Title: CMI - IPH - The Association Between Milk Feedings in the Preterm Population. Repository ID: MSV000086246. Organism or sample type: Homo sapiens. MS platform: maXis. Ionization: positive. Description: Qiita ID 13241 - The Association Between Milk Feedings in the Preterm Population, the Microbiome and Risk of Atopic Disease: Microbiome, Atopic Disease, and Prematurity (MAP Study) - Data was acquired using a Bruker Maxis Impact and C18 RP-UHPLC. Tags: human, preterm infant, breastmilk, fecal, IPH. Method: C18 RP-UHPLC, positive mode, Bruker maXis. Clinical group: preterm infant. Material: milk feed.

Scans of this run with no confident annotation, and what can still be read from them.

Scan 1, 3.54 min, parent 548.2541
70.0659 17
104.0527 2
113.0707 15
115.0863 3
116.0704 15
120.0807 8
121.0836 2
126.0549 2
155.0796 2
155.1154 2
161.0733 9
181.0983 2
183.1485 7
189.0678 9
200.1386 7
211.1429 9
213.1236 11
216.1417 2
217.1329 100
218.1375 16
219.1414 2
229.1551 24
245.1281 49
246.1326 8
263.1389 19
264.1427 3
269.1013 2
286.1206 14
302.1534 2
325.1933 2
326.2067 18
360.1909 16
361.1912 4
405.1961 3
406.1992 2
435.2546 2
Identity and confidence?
Small ions: 120.0807 C8H10N+, 116.0704 C5H10NO2+, 113.0707 C5H9N2O+.

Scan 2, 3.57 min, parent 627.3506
70.0662 6
120.0807 3
127.0866 8 C6H11N2O+
155.0815 31 C7H11N2O2+
156.0842 3
183.1495 6 C10H19N2O+
211.1441 1
217.1334 24 C13H17N2O+
218.1366 5
229.1545 100 C11H21N2O3+
230.1579 14
231.1589 1
240.1707 3
245.1282 17 C14H17N2O2+
246.1313 4
252.1339 6 C12H18N3O3+
268.1654 2
269.1509 1
270.1453 5 C12H20N3O4+
286.1763 44 C13H24N3O4+
287.1795 7
302.1500 2
337.2231 8 C17H29N4O3+
338.2268 2
342.1809 1
365.2179 4 C18H29N4O4+
383.2290 98 C18H31N4O5+
384.2317 24
385.2352 3
399.2026 5 C21H27N4O4+
400.2042 1
484.2913 1
512.2863 1
530.2972 9 C27H40N5O6+ loss of C5H7NO
531.3006 3
627.3500 17 C32H47N6O7+ (precursor)
Best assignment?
[M+H]+ of C32H46N6O7; probably Isoleucine, L-prolyl-phenylalanyl-prolylglycyl-prolyl-, CCC(C)C(NC(=O)C1CCCN1C(=O)CNC(=O)C1CCCN1C(=O)C(Cc1ccccc1)NC(=O)C1CCCN1)C(=O)O or a near isomer. Class: Polypeptides. (p = 0.71).
Possible structures for C32H46N6O7 [M+H]+ (probability): Isoleucine, L-prolyl-phenylalanyl-prolylglycyl-prolyl-, CCC(C)C(NC(=O)C1CCCN1C(=O)CNC(=O)C1CCCN1C(=O)C(Cc1ccccc1)NC(=O)C1CCCN1)C(=O)O (0.71); CC(C)CC(NC(=O)C1CCCN1C(=O)CNC(=O)C1CCCN1C(=O)C(Cc1ccccc1)NC(=O)C1CCCN1)C(=O)O (in silico) (0.03); something else (0.26)

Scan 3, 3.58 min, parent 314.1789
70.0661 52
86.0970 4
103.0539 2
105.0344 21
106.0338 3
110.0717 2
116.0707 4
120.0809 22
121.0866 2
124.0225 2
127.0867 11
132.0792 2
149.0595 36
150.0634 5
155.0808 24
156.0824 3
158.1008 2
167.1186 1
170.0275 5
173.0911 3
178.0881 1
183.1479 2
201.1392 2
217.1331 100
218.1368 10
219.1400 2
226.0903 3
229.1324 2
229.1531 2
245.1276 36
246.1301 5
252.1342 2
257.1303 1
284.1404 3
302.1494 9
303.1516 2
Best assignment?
Small ions: 127.0867 C6H11N2O+, 120.0809 C8H10N+. Commonly read as 120.0809 (phenylalanine immonium), though other structures fit.

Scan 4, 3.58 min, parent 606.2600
70.0661 12 C4H8N+
104.0542 5
116.0706 16 C5H10NO2+
120.0810 7 C8H10N+
169.1324 5
171.0760 16 C7H11N2O3+
172.0776 3
174.0751 2
183.1488 8 C10H19N2O+
211.1435 5 C11H19N2O2+
213.1230 3
217.1332 100 C13H17N2O+
218.0671 5 C9H8N5O2+
218.1368 18
219.0793 30 C8H15N2O3S+
220.0805 2
229.0642 3
229.1546 29 C11H21N2O3+
230.1573 4
245.1280 68 C14H17N2O2+
246.1318 9
247.0748 27
248.0779 3
249.0707 2
263.1375 20 C12H17N5O2+•
264.1428 5
280.1687 3
301.1031 5 C12H17N2O7+
326.2065 9 C16H28N3O4+
344.1277 21 C14H22N3O5S+
345.1288 4
349.1107 4
360.1919 32
361.1935 8
463.2017 3
491.1938 4 C26H27N4O6+ loss of C2H13NO2S
What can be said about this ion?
Ion C28H40N5O8S+, likely [M+H]+ of C28H39N5O8S; structure open. (p = 0.88).
Possible structures for C28H39N5O8S [M+H]+ (probability): CSCCC(NC(=O)C(N)CC(=O)O)C(=O)N1CCCC1C(=O)NC(Cc1ccccc1)C(=O)N1CCCC1C(=O)O (in silico) (0.19); CSCCC(N)C(=O)NC(CC(=O)O)C(=O)N1CCCC1C(=O)NC(Cc1ccccc1)C(=O)N1CCCC1C(=O)O (in silico) (0.03); something else (0.78)

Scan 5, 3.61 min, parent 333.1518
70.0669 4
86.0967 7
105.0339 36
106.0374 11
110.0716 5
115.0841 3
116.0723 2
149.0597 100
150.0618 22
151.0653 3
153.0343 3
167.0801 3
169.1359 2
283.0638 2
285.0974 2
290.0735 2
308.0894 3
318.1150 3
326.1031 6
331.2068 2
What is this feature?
Candidate ion formulas, none certain: C19H25O3S+ (score 0.09, explains 31%). Small ions: 86.0967 C5H12N+.

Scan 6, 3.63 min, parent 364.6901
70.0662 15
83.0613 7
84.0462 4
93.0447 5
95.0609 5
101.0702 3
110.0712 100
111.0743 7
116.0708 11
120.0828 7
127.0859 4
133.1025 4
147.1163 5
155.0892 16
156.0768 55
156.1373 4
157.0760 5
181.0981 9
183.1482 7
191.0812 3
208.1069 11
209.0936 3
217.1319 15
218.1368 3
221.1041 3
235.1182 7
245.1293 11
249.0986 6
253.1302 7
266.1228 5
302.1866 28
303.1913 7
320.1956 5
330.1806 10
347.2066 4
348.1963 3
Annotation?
Small ions: 156.0768 C6H10N3O2+, 116.0708 C5H10NO2+, 110.0712 C5H8N3+, 93.0447 C5H5N2+. Commonly read as 110.0712 (histidine immonium), though other structures fit.

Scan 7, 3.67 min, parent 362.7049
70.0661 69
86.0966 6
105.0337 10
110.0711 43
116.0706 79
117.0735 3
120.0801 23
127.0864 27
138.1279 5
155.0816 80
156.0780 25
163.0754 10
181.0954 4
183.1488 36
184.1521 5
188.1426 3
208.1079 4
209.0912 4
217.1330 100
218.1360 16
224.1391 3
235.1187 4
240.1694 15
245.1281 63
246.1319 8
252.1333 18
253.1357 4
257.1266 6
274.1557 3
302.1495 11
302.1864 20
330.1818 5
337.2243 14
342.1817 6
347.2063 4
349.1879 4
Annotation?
Small ions: 155.0816 C7H11N2O2+, 127.0864 C6H11N2O+, 116.0706 C5H10NO2+, 110.0711 C5H8N3+, 86.0966 C5H12N+. Commonly read as 110.0711 (histidine immonium), though other structures fit.

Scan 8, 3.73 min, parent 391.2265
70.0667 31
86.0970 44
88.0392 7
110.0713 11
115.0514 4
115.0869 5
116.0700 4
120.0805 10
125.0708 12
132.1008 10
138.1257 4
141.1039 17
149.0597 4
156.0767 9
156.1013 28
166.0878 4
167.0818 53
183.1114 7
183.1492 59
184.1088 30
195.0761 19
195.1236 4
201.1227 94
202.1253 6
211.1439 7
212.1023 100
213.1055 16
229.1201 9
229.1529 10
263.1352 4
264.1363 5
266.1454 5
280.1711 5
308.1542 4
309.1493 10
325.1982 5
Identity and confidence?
Small ions: 167.0818 C8H11N2O2+, 156.0767 C6H10N3O2+, 125.0708 C6H9N2O+, 120.0805 C8H10N+, 115.0869 C5H11N2O+, 110.0713 C5H8N3+, 88.0392 C3H6NO2+.

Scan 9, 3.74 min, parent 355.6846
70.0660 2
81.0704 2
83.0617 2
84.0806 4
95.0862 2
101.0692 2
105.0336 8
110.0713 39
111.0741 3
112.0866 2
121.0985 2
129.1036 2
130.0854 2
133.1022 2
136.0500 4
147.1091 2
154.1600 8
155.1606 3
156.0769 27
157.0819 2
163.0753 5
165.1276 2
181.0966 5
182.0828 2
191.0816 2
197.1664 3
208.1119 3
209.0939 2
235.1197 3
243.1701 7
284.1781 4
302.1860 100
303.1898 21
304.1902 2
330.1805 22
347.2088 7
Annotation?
Small ions: 110.0713 C5H8N3+. Commonly read as 110.0713 (histidine immonium), though other structures fit.

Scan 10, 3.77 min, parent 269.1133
69.0463 4
70.0660 4
108.0323 7
109.0393 15 C5H5N2O+ loss of C7H12O4
120.0082 3
121.0389 5 C6H5N2O+ loss of C6H12O4
121.0755 4
125.1065 8 C7H13N2+ loss of C5H4O5
135.0549 6 C7H7N2O+ loss of C5H10O4
135.0907 8 C8H11N2+ loss of C4H6O5
140.0569 3
153.1015 27 C8H13N2O+ loss of C4H4O4
153.1377 7 C9H17N2+ loss of C3O5
163.0864 100 C9H11N2O+ loss of C3H6O4
164.0868 8
181.0961 34
182.1017 3
207.1119 3
209.0918 46 C10H13N2O3+ loss of C2H4O2
210.0954 4
223.1103 6
267.2039 7
What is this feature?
Ion C12H17N2O5+, likely [M+H]+ of C12H16N2O5; structure open. Class: Carboxylic acids and derivatives. (p = 0.90)

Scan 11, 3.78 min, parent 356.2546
70.0670 6
84.0813 15 C5H10N+
86.0972 10 C5H12N+
98.0978 11
103.0548 7 C8H7+
105.0347 27
109.0652 6 C7H9O+
110.0721 11 C5H8N3+
111.0741 5
112.1087 6
123.0826 7
129.1031 10 C6H13N2O+
130.0667 6
130.0870 17 C6H12NO2+
144.0842 7
147.1143 13
152.1070 10 C9H14NO+
154.1586 100 C10H20N+
155.1604 9
156.0769 7 C6H10N3O2+
163.0744 30 C10H11O2+ loss of C8H23N3O2
165.1282 9 C11H17O+ loss of C7H17N3O3
180.0789 5
181.1345 8 C10H17N2O+ loss of C8H17NO3
193.1234 9
197.1643 11 C11H21N2O+ loss of C7H13NO3
207.0908 6
211.1791 14
223.1159 7
243.1687 47
244.1707 5
302.1846 37
303.1896 8
324.1568 5
347.2115 6
Annotation?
Ion C18H34N3O4+, likely [M+H]+ of C18H33N3O4; structure open. Class: Carboxylic acids and derivatives. A better scan would help confirm this. (p = 0.75)

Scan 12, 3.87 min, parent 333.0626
105.0340 31 C7H5O+
123.0822 3
149.0597 100 C9H9O2+ loss of C3H5N4NaO2S
150.0632 15
201.1256 4
333.0633 22 C12H14N4NaO4S+ (precursor)
Best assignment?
[M+Na]+ of C12H14N4O4S, probably Sulfadimethoxine, COc1cc(NS(=O)(=O)c2ccc(N)cc2)nc(OC)n1. Class: Benzene and substituted derivatives. Another ion of the same compound would help confirm this. (p = 0.74)

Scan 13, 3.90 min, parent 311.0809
65.0404 1
92.0500 16 C6H6N+ (piece *c1ccc(N)cc1)
93.0554 2
108.0445 43 C6H6NO+
109.0472 2
110.0605 2
124.0504 2
126.0656 1
127.0501 4 C5H7N2O2+ loss of C7H8N2O2S
141.0532 5
149.0602 1
154.0609 11 C6H8N3O2+ (piece *Nc1cc(OC)nc(OC)n1)
155.0683 6
156.0112 35 C6H6NO2S+ (piece *S(=O)(=O)c1ccc(N)cc1)
156.0766 100 C6H10N3O2+ (piece *Nc1cc(OC)nc(OC)n1)
157.0141 1
157.0482 2
157.0797 5
158.0075 1
173.0584 10 C9H7N3O+•
218.0229 7 C6H8N3O4S+ (piece *S(=O)(=O)Nc1cc(OC)nc(OC)n1)
230.0795 5
236.0337 1
245.1036 10 C12H13N4O2+ loss of H2O2S
246.1037 1
311.0805 13 C12H15N4O4S+ (precursor)
Annotation?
[M+H]+ of C12H14N4O4S, probably Sulfadimethoxine, COc1cc(NS(=O)(=O)c2ccc(N)cc2)nc(OC)n1. Class: Benzene and substituted derivatives. (p = 0.79).
Possible structures for C12H14N4O4S [M+H]+ (probability): Sulfadimethoxine, COc1cc(NS(=O)(=O)c2ccc(N)cc2)nc(OC)n1 (0.79); sulphamoprine, COc1cc(OC)nc(NS(=O)(=O)c2ccc(N)cc2)n1 (0.09); Sulfadoxine, COc1ncnc(NS(=O)(=O)c2ccc(N)cc2)c1OC (0.05); something else (0.07)

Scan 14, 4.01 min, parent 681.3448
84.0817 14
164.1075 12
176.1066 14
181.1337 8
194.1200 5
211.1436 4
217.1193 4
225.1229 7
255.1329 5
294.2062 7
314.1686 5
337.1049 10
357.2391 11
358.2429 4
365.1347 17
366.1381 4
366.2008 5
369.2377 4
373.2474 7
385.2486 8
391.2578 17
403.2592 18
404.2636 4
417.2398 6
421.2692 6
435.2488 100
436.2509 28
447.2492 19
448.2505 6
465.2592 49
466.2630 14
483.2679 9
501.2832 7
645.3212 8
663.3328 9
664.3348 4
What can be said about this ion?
Precursor loses C12H20O10 to 357.2391. Small ions: 164.1075 C10H14NO+.

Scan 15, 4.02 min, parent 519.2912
84.0809 12 C5H10N+
96.0450 5 C5H6NO+
110.0588 11
128.0714 23 C6H10NO2+
129.1020 11 C6H13N2O+
130.0866 11 C6H12NO2+
147.1160 8 C11H15+
148.0772 5
164.1072 7 C10H14NO+
179.1178 8 C10H15N2O+
180.1033 6
191.1169 10 C11H15N2O+
192.1011 11 C11H14NO2+
193.1206 6
220.0959 10 C12H14NO3+
225.1228 42 C11H17N2O3+
226.1250 5
228.1235 8 C11H18NO4+
237.1237 8 C12H17N2O3+
255.1307 11
273.1418 8
357.2467 5
369.2401 5
389.2450 7
417.2412 11
435.2485 100 C23H35N2O6+ loss of CH8O4
436.2507 28
447.2507 20
448.2563 6
465.2602 36 C24H37N2O7+ loss of 3 H2O
466.2623 10
483.2712 8 C24H39N2O8+ loss of 2 H2O
484.2750 7
501.2831 16
502.2822 6
519.2883 11 C24H43N2O10+ (precursor)
Annotation?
Ion C24H43N2O10+, likely [M+H]+ of C24H42N2O10; structure open. (p = 0.78)

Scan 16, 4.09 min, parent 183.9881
72.0817 1
78.0360 1
90.0341 1
94.9939 1
102.0336 4 C7H4N+ loss of H2OS2
108.0032 35 C6H4S+•
109.0074 2
109.9977 1
120.0452 1
122.0058 38 C6H4NS+ loss of CH2OS
123.0119 2
130.0402 5
132.9978 3
138.9668 6
165.9777 100 C7H4NS2+ loss of H2O
166.9829 11
167.9731 6
183.9878 4 C7H6NOS2+ (precursor)
Best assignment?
[M+H]+ of C7H5NOS2; best candidate, uncertain: 2-hydroxysulfanyl-1,3-benzothiazole, OSc1nc2ccccc2s1. (p = 0.60).
Possible structures for C7H5NOS2 [M+H]+ (probability): 2-hydroxysulfanyl-1,3-benzothiazole, OSc1nc2ccccc2s1 (0.60); something else (0.40)
